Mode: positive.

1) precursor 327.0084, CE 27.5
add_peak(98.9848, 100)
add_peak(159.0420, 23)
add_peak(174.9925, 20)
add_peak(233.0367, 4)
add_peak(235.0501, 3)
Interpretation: Tentative composition C9H19Cl3O4P+. RT 534 s.

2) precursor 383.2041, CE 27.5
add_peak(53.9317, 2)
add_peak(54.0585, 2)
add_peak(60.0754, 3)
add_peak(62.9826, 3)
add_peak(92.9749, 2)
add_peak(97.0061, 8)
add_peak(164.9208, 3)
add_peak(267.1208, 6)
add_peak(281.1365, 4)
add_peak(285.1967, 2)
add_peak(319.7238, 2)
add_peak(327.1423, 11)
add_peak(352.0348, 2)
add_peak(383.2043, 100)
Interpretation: Likely Tributyl citrate, CCCCOC(=O)CC(O)(CC(=O)OCCCC)C(=O)OCCCC or a close isomer (C18H32O7, [M+Na]+). This scan alone may not settle the call. RT 521 s.
Structure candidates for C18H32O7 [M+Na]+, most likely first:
  Tributyl citrate, CCCCOC(=O)CC(O)(CC(=O)OCCCC)C(=O)OCCCC (0.43)
  tris(2-methylpropyl) 2-hydroxypropane-1,2,3-tricarboxylate, CC(C)COC(=O)CC(O)(CC(=O)OCC(C)C)C(=O)OCC(C)C (0.14)
  not listed (0.43)
Peaks:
  267.1208 = C12H20NaO5+
  281.1365 = C13H22NaO5+
  327.1423 = C14H24NaO7+ loss of C4H8
  383.2043 = precursor

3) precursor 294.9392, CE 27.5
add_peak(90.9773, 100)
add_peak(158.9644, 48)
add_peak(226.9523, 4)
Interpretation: Reads as inorganic or metal-containing ion. RT 536 s.

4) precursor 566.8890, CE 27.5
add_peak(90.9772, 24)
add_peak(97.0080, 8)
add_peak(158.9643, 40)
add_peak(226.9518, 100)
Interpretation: Reads as inorganic or metal-containing ion. RT 518 s.

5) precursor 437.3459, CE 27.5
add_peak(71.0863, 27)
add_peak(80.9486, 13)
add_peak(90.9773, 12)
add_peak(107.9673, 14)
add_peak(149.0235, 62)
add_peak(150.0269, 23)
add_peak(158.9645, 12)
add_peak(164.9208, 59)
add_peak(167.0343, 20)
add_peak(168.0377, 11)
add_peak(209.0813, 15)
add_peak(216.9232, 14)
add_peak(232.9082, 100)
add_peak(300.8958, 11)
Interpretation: Composition C26H46NO4+; not identified further. What was isolated is the M+1 isotope of that ion. RT 518 s.

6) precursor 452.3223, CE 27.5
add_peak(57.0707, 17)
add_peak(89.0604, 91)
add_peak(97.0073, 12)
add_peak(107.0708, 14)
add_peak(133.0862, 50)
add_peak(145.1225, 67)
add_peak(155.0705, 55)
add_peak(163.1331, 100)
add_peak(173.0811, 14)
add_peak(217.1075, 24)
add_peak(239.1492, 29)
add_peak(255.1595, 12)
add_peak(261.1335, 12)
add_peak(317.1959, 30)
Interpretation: Likely Bis[2-(2-butoxyethoxy)ethyl] hexandioate, CCCCOCCOCCOC(=O)CCCCC(=O)OCCOCCOCCCC (C22H42O8, [M+NH4]+). RT 524 s.
Structure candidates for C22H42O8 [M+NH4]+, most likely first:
  Bis[2-(2-butoxyethoxy)ethyl] hexandioate, CCCCOCCOCCOC(=O)CCCCC(=O)OCCOCCOCCCC (0.72)
  not listed (0.28)
Peaks:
  57.0707 = C4H9+ (*CCCC)
  89.0604 = C4H9O2+
  107.0708 = C4H11O3+
  133.0862 = C6H13O3+
  145.1225 = C8H17O2+ (*CCOCCOCCCC)
  155.0705 = C8H11O3+
  163.1331 = C8H19O3+ (*OCCOCCOCCCC)
  173.0811 = C8H13O4+
  217.1075 = C10H17O5+
  239.1492 = C10H23O6+

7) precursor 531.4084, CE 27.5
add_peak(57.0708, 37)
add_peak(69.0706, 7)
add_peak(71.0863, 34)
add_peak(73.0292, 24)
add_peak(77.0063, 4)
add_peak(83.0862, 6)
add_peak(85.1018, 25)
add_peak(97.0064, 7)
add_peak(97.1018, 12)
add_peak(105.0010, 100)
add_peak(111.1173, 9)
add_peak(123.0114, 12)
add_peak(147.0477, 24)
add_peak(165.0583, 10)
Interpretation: Likely CCCCCCCCCCCCOC(=O)CCSCCC(=O)OCCCCCCC(O)CCCCC or a close isomer (C30H58O5S, [M+H]+). RT 511 s.
Structure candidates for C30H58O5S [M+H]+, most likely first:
  Didodecyl 3,3'-sulphinylbispropionate, CCCCCCCCCCCCOC(=O)CC[S+]([O-])CCC(=O)OCCCCCCCCCCCC (0.30)
  CCCCCCCCCCCCOC(=O)CCSCCC(=O)OCCCCCCC(O)CCCCC (0.05)
  CCCCCCCCCCCCOC(=O)CCSCC(O)C(=O)OCCCCCCCCCCCC (0.04)
  CC(C)CCCCCCCCCOC(=O)CC[S+]([O-])CCC(=O)OCCCCCCCCCC(C)C (in silico) (0.03)
  CCCCCCCCCCCCOC(=O)CCSCCC(=O)OCCCCCCCCCCCCO (in silico) (0.03)
  not listed (0.55)
Peaks:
  57.0708 = C4H9+
  69.0706 = C5H9+
  71.0863 = C5H11+
  73.0292 = C3H5O2+
  77.0063 = C2H5OS+
  83.0862 = C6H11+
  85.1018 = C6H13+
  97.1018 = C7H13+
  105.0010 = C3H5O2S+
  111.1173 = C8H15+
  123.0114 = C3H7O3S+
  147.0477 = C6H11O2S+
  165.0583 = C6H13O3S+

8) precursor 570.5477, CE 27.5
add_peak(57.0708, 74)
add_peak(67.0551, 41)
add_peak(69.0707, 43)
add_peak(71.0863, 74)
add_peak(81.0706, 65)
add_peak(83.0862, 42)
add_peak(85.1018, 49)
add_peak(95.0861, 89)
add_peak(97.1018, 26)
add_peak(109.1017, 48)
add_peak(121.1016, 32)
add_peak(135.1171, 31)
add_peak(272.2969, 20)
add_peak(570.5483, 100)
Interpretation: Fragments with one fitting formula: 135.1171 C10H15+, 121.1016 C9H13+, 109.1017 C8H13+, 97.1018 C7H13+, 95.0861 C7H11+, 85.1018 C6H13+. Formula: undetermined. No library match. RT 523 s.

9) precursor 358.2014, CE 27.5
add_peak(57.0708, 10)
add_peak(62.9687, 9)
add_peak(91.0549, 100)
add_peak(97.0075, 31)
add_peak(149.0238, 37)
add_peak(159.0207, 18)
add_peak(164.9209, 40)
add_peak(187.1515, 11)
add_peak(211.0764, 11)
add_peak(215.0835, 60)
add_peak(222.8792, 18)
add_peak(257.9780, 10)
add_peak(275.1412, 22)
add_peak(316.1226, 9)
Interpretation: Tentative composition C21H28NO4+. The call may need more than this one scan. RT 525 s.

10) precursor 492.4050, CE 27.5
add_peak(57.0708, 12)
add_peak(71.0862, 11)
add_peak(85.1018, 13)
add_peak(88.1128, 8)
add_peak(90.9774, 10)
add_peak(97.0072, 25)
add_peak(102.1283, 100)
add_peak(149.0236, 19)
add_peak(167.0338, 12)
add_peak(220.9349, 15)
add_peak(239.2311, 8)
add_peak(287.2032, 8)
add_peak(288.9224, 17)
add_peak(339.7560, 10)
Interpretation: Tentative composition C30H54NO4+. RT 522 s.
Peaks:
  57.0708 = C4H9+
  71.0862 = C5H11+
  85.1018 = C6H13+
  149.0236 = C8H5O3+
  167.0338 = C8H7O4+

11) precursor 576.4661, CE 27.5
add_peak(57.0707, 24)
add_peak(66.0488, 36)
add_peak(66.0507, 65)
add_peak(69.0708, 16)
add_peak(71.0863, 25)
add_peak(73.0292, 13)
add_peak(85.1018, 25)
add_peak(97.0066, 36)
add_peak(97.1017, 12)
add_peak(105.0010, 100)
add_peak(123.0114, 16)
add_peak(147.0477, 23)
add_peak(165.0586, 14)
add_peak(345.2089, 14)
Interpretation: Likely formula C32H62O5S ([M+NH4]+, ion C32H66NO5S+). Likely class: Carboxylic acids and derivatives. This scan alone may not settle the call. RT 514 s.
Structure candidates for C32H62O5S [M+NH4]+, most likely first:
  CCCCCCCCCCCCCCOC(=O)CCS(=O)CCC(=O)OCCCCCCCCCCCC (in silico) (0.16)
  not listed (0.84)
Peaks:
  57.0707 = C4H9+
  69.0708 = C5H9+
  71.0863 = C5H11+
  73.0292 = C3H5O2+
  85.1018 = C6H13+
  97.1017 = C7H13+
  105.0010 = C3H5O2S+
  123.0114 = C3H7O3S+
  147.0477 = C6H11O2S+
  165.0586 = C6H13O3S+

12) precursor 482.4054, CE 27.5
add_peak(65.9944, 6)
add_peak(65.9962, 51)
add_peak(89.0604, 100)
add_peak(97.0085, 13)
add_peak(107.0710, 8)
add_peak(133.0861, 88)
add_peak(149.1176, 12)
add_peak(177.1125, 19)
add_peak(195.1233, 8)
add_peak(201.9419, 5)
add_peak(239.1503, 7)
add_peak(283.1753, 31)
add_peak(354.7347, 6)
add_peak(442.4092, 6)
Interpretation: Likely formula C25H52O7 ([M+NH4]+, ion C25H56NO7+). RT 522 s.
Structure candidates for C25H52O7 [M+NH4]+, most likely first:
  CCCCCCCCCCCCCOCCOCCOCCOCCOCCOCCO (0.27)
  CCCCCCCCCCCC(C)OCCOCCOCCOCCOCCOCCO (in silico) (0.08)
  not listed (0.65)
Peaks:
  107.0710 = C4H11O3+
  149.1176 = C7H17O3+
  195.1233 = C8H19O5+
  239.1503 = C10H23O6+
  283.1753 = C12H27O7+

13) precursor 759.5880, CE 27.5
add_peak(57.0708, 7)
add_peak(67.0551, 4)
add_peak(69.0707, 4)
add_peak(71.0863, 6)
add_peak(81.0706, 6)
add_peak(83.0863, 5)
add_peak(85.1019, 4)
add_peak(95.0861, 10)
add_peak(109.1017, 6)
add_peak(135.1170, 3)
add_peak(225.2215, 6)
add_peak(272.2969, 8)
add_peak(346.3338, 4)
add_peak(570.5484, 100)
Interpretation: Fragments with one fitting formula: 109.1017 C8H13+, 95.0861 C7H11+. Formula: undetermined. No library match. RT 530 s.

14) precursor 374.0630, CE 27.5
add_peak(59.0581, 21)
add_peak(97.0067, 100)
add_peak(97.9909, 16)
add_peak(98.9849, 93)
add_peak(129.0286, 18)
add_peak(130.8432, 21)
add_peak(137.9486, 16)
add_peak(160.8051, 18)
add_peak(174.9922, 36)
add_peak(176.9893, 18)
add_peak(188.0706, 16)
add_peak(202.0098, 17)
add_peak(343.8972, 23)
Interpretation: Reads as inorganic or metal-containing ion. This scan alone may not settle the call. RT 522 s.

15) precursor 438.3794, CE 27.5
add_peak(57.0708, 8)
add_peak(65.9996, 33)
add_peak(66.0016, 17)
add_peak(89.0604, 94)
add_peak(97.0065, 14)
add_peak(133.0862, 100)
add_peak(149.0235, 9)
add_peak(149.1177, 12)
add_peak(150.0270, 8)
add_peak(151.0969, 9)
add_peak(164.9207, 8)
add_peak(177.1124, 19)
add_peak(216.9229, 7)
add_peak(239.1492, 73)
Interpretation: Likely formula C23H48O6 ([M+NH4]+, ion C23H52NO6+). RT 531 s.
Structure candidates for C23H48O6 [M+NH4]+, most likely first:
  2-[2-[2-[2-(2-tridecoxyethoxy)ethoxy]ethoxy]ethoxy]ethanol, CCCCCCCCCCCCCOCCOCCOCCOCCOCCO (0.20)
  CCCCCCCCCCCC(C)OCCOCCOCCOCCOCCO (in silico) (0.08)
  not listed (0.72)
Peaks:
  57.0708 = C4H9+
  149.1177 = C7H17O3+
  151.0969 = C6H15O4+
  239.1492 = C10H23O6+

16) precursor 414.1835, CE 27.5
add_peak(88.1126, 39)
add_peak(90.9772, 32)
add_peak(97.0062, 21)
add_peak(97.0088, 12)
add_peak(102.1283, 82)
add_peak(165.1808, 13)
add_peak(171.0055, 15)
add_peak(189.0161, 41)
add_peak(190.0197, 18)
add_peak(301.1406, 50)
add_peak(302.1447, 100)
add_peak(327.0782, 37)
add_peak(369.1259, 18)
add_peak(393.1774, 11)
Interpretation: Fragments with one fitting formula: 102.1283 C6H16N+, 88.1126 C5H14N+. Formula: undetermined. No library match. The spectrum may be mixed. RT 538 s.

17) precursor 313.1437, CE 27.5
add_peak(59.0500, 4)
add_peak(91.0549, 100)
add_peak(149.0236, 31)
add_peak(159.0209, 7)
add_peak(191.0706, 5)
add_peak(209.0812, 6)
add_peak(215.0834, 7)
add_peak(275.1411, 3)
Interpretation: Likely Benzyl butyl phthalate, CCCCOC(=O)c1ccccc1C(=O)OCc1ccccc1 or a close isomer (C19H20O4, [M+H]+). RT 538 s.
Structure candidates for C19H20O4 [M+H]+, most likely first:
  Benzyl butyl phthalate, CCCCOC(=O)c1ccccc1C(=O)OCc1ccccc1 (0.83)
  not listed (0.17)
Peaks:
  91.0549 = C7H7+
  149.0236 = C8H5O3+
  191.0706 = C11H11O3+
  209.0812 = C11H13O4+

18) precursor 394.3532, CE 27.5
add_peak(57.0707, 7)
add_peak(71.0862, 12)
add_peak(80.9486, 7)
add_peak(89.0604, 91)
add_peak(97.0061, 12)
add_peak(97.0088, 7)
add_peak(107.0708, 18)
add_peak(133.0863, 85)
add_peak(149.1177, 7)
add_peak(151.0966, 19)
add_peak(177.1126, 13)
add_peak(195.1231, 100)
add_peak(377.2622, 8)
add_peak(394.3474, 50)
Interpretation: Fragments with one fitting formula: 151.0966 C6H15O4+, 149.1177 C7H17O3+, 133.0863 C6H13O3+, 107.0708 C4H11O3+, 89.0604 C4H9O2+. Formula: undetermined. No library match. RT 521 s.

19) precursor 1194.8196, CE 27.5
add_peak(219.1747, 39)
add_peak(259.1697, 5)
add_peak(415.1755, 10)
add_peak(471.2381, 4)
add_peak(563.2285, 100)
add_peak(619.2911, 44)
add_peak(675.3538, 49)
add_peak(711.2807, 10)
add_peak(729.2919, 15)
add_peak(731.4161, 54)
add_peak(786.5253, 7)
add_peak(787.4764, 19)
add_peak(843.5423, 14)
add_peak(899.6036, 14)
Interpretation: Tentative composition C73H112NO12+. RT 532 s.
Peaks:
  219.1747 = C15H23O+
  259.1697 = C17H23O2+
  415.1755 = C23H27O7+
  471.2381 = C27H35O7+
  675.3538 = C40H51O9+
  729.2919 = C41H45O12+
  731.4161 = C44H59O9+
  843.5423 = C52H75O9+
  899.6036 = C56H83O9+

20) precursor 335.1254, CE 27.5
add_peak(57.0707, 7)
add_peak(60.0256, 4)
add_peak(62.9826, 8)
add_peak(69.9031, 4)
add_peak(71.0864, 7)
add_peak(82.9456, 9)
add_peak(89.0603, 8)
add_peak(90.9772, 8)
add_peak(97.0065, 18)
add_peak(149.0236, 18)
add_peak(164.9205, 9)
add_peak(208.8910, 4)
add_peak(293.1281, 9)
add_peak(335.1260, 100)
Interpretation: Composition C19H20NaO4+; not identified further. Another ion of the same compound would help confirm this. RT 513 s.

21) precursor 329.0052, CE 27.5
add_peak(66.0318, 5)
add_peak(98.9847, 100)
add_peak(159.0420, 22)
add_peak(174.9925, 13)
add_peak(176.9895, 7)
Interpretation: Tentative composition C9H19Cl3O4P+. What was isolated is the M+2 isotope of that ion. RT 523 s.

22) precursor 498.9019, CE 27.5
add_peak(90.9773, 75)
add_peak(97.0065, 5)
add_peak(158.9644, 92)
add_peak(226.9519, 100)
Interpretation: Reads as salt cluster ion (C7H3O10F6Na6+). RT 534 s.

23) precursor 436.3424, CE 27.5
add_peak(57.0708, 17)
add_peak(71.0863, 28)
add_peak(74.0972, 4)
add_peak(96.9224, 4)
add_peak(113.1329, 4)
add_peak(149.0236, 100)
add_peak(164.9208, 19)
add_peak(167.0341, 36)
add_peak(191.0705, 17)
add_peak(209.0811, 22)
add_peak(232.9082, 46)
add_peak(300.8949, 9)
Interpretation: [M+NH4]+ of C26H42O4; a weak lead is Diisononyl phthalate, CC(C)CCCCCCOC(=O)c1ccccc1C(=O)OCCCCCCC(C)C or something close to it. RT 517 s.
Structure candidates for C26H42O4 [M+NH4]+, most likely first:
  Diisononyl phthalate, CC(C)CCCCCCOC(=O)c1ccccc1C(=O)OCCCCCCC(C)C (0.27)
  3-O-pentadecyl 1-O-propyl benzene-1,3-dicarboxylate, CCCCCCCCCCCCCCCOC(=O)c1cccc(C(=O)OCCC)c1 (0.03)
  Dinonyl phthalate, CCCCCCCCCOC(=O)c1ccccc1C(=O)OCCCCCCCCC (0.03)
  Octyl decyl phthalate, CCCCCCCCCCOC(=O)c1ccccc1C(=O)OCCCCCCCC (0.03)
  not listed (0.64)
Peaks:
  57.0708 = C4H9+
  71.0863 = C5H11+
  149.0236 = C8H5O3+
  167.0341 = C8H7O4+
  191.0705 = C11H11O3+
  209.0811 = C11H13O4+

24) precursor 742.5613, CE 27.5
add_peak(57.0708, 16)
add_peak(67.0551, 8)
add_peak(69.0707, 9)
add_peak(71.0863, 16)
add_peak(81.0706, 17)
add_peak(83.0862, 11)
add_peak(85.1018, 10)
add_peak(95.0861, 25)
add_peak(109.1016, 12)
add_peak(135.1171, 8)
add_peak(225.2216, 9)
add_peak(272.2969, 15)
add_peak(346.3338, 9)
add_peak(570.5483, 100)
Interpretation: Fragments with one fitting formula: 135.1171 C10H15+, 109.1016 C8H13+, 95.0861 C7H11+, 85.1018 C6H13+, 83.0862 C6H11+. Ranked ion formulas (unconfirmed): C38H81NO10P+ (score 0.35, explains 62%); C45H76NO7+ (score 0.13, explains 62%). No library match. RT 524 s.

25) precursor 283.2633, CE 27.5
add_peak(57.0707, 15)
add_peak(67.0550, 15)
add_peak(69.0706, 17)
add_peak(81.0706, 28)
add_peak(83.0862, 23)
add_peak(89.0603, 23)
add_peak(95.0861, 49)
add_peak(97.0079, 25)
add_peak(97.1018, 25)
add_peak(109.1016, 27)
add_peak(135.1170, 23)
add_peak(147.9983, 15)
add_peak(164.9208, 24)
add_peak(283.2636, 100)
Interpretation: Likely formula C18H34O2 ([M+H]+, ion C18H35O2+). RT 510 s.
Peaks:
  57.0707 = C4H9+
  67.0550 = C5H7+
  69.0706 = C5H9+
  81.0706 = C6H9+
  83.0862 = C6H11+
  95.0861 = C7H11+
  97.1018 = C7H13+
  109.1016 = C8H13+
  135.1170 = C10H15+
  283.2636 = precursor

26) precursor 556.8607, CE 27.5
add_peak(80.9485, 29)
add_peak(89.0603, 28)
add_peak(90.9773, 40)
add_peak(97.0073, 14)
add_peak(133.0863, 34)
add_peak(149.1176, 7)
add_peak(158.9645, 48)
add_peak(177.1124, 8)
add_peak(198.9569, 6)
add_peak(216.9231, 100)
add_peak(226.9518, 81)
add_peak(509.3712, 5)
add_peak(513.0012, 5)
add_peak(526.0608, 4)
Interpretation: Reads as inorganic or metal-containing ion. RT 535 s.

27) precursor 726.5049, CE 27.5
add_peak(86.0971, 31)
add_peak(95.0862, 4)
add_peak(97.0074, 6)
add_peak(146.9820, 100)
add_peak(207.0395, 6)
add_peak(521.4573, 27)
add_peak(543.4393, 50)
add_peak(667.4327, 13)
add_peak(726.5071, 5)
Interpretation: Likely formula C38H74NO8P ([M+Na]+, ion C38H74NNaO8P+). RT 520 s.
Peaks:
  86.0971 = C5H12N+
  146.9820 = C2H5NaO4P+
  207.0395 = C5H13NaO5P+
  521.4573 = C33H61O4+
  543.4393 = C33H60NaO4+
  667.4327 = C35H65NaO8P+ loss of C3H9N
  726.5071 = precursor

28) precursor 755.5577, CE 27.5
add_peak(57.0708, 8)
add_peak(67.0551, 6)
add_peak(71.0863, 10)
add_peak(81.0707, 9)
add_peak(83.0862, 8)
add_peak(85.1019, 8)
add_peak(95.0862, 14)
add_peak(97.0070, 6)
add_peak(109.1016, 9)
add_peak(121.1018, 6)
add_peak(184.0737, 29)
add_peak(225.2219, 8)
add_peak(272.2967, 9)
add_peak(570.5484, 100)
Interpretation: Fragments with one fitting formula: 121.1018 C9H13+, 109.1016 C8H13+, 95.0862 C7H11+, 85.1019 C6H13+, 83.0862 C6H11+. Ranked ion formulas (unconfirmed): C45H75N2O7+ (score 0.14, explains 66%). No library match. RT 524 s.

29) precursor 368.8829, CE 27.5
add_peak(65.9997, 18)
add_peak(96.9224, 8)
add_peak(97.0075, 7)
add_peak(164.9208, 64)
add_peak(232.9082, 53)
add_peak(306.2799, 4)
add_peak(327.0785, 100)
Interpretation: Reads as inorganic or metal-containing ion. The spectrum may be mixed. RT 537 s.

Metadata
Organism: Homo sapiens
Instrument: Thermo Q Exactive Orbitrap
This injection: strain: TERT-hWA; time: day 12; method: ACN phase; reversed phase C18; positive mode; extract: ACN phase; treatment: adipogenic differentiation cocktail; material: Adipocyte spheroids
Project: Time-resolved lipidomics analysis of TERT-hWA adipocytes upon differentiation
